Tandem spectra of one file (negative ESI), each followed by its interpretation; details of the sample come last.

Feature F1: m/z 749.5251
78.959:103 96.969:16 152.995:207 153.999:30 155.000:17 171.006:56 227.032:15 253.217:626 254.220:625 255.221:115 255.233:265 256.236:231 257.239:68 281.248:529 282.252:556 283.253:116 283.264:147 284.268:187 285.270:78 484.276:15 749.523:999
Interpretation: Best ion formula, uncertain: C40H76O10P-. tR 1.0 min. Energy setting: 35.

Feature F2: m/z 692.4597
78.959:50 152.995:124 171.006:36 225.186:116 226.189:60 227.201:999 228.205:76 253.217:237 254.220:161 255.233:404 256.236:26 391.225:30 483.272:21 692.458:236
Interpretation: Best ion formula, uncertain: C36H68O10P-. tR 1.0 min. Energy setting: 35.

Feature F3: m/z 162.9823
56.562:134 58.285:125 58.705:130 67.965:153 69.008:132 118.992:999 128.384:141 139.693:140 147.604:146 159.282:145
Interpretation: Best ion formula, uncertain: C3F5O2-. This scan alone may not settle the call. Much of the strong signal is not assigned to this ion. tR 1.0 min. Energy setting: 35.

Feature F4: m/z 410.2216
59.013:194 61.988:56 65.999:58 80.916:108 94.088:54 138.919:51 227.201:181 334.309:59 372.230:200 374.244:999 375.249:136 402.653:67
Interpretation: Tentatively CC(C)(C)C(=O)Nc1cc(NC(=O)C(C)(C)C)cc(NC(=O)C(C)(C)C)c1 (C21H33N3O3, [M+Cl]-). Class: Benzene and substituted derivatives. This ion alone may not settle the call. Estimated probability 0.59. tR 1.1 min. Energy setting: 35.
Peak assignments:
- 374.244 = C21H32N3O3- loss of HCl
- 227.201 = C14H27O2-
- 65.999 = C3NO-
- 59.013 = C2H3O2-

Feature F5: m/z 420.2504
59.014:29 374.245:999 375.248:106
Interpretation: Best ion formula, uncertain: C22H34N3O5-. Estimated probability 0.82. tR 1.1 min. Energy setting: 35.
Peak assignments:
- 374.245 = C21H32N3O3- loss of CH2O2

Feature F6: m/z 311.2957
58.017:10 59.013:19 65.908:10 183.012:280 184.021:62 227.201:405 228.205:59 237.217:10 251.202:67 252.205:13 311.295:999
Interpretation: Best ion formula, uncertain: C20H39O2-. tR 1.1 min. Energy setting: 35.

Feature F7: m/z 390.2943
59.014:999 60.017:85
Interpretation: Composition C21H41O6-; not identified further. The selected precursor is its M+1 isotope peak. Estimated probability 0.95. tR 1.1 min. Energy setting: 35.

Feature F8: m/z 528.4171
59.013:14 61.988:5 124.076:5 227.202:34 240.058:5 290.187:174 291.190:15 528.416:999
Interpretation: Candidate ion formulas, none certain: C32H54N3O3-, score 0.66. The first would be C32H55N3O3 as [M-H]-. Under C32H54N3O3-: peaks explained: 290.187 C16H24N3O2-, 227.202 C14H27O2-, 59.013 C2H3O2-. tR 1.0 min. Energy setting: 35.

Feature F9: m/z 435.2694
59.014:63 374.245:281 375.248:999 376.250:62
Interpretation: Best ion formula, uncertain: C23H36N3O5-. The selected precursor is its M+1 isotope peak. tR 1.1 min. Energy setting: 35.

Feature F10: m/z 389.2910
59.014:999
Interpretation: Composition C21H41O6-; not identified further. This scan alone may not settle the call. Estimated probability 0.95. tR 1.1 min. Energy setting: 35.
Peak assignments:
- 59.014 = C2H3O2-

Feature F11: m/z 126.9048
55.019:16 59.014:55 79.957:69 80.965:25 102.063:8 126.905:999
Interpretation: No annotation. tR 1.1 min. Energy setting: 35.

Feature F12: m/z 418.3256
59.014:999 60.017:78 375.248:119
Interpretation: Composition C23H45O6-; not identified further. The selected precursor is its M+1 isotope peak. Estimated probability 0.96. tR 1.1 min. Energy setting: 35.

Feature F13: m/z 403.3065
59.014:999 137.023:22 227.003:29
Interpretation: Best ion formula, uncertain: C22H43O6-. This scan alone may not settle the call. Estimated probability 0.84. tR 1.1 min. Energy setting: 35.
Peak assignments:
- 59.014 = C2H3O2-

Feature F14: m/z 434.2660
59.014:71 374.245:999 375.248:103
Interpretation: Ion C23H36N3O5-, likely [M+CH3COO]- of C21H33N3O3; structure open. tR 1.1 min. Energy setting: 35.

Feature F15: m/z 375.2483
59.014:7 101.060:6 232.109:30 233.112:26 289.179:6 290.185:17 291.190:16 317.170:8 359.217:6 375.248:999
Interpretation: Best ion formula, uncertain: C21H32N3O3-. The selected precursor is its M+1 isotope peak. tR 1.1 min. Energy setting: 35.

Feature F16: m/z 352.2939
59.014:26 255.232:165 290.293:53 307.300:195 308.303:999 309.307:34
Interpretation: Composition C22H39O3-; not identified further. The selected precursor is its M+1 isotope peak. tR 1.0 min. Energy setting: 35.

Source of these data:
Source: Vibrio cholerae
MS platform: Thermo Fusion Orbitrap
This injection: strain: N16961 background; material: bacterial cells; method: hilic neg; genotype: wild type; sample source: Bacterial origin
Dataset: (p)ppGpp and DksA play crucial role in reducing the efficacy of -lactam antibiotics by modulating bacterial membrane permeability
